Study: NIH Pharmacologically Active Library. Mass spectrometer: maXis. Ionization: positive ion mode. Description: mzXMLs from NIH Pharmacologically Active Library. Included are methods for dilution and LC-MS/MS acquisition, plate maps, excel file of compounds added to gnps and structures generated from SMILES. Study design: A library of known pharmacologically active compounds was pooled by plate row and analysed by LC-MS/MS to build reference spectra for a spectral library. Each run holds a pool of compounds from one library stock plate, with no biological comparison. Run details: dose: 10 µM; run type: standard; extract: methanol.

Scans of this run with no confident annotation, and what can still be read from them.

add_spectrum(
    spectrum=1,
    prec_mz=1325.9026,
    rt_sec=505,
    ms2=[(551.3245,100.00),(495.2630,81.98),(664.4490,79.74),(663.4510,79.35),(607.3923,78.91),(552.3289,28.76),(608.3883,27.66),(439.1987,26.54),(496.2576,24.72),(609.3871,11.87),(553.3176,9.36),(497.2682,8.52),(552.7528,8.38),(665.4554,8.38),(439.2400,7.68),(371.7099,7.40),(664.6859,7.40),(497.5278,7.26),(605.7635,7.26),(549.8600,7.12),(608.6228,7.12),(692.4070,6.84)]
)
Best ion formula, uncertain: C84H127O8P2+. Another ion of the same compound would help confirm this. Much of the strong signal is not assigned to this ion.

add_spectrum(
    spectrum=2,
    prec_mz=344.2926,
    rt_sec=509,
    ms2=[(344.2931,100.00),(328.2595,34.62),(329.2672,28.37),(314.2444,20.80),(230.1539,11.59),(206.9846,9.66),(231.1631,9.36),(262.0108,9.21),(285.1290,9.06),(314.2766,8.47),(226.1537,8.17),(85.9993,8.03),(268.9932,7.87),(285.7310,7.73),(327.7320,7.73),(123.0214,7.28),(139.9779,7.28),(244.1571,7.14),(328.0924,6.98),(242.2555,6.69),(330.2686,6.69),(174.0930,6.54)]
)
Best ion formula, uncertain: C23H38NO+. A better scan would help confirm this.

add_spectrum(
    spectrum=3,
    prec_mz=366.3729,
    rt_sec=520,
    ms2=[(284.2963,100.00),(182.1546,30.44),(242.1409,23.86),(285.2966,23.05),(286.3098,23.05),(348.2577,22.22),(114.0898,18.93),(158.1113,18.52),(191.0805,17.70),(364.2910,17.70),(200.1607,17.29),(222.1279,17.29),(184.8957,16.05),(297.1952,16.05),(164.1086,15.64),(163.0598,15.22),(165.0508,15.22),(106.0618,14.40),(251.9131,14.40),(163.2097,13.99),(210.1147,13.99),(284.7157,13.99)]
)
Best ion formula, uncertain: C24H48NO+. Much of the strong signal is not assigned to this ion.

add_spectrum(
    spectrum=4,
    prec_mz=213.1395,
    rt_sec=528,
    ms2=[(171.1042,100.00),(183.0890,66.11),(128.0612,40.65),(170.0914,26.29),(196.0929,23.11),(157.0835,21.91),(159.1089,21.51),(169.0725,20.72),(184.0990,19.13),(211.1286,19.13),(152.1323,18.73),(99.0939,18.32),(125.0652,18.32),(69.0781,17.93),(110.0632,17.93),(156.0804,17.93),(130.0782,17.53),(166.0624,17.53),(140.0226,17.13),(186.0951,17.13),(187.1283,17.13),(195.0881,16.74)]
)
Best ion formula, uncertain: C14H17N2+. Much of the strong signal is not assigned to this ion.

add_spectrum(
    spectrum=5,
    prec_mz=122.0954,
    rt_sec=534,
    ms2=[(107.0715,100.00),(106.0636,81.79,"C7H8N+ loss of CH4"),(122.0960,71.92,"C8H12N+ precursor"),(120.0883,34.99),(92.0492,27.59,"C6H6N+ loss of C2H6"),(104.8476,25.61),(86.9859,21.18),(57.9030,20.69),(108.0821,20.20,"C7H10N+ loss of CH2"),(93.0584,19.21),(94.0653,15.76,"C6H8N+ loss of C2H4"),(107.9621,9.85)]
)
Best ion formula, uncertain: C8H12N+. (p = 0.72)

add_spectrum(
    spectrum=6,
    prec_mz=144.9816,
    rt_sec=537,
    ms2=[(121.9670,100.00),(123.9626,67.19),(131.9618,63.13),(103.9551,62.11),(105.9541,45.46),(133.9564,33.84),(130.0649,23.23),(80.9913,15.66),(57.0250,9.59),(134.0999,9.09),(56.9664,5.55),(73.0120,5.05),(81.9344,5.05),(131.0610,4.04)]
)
Reads as inorganic or metal-containing ion. (p = 0.80)
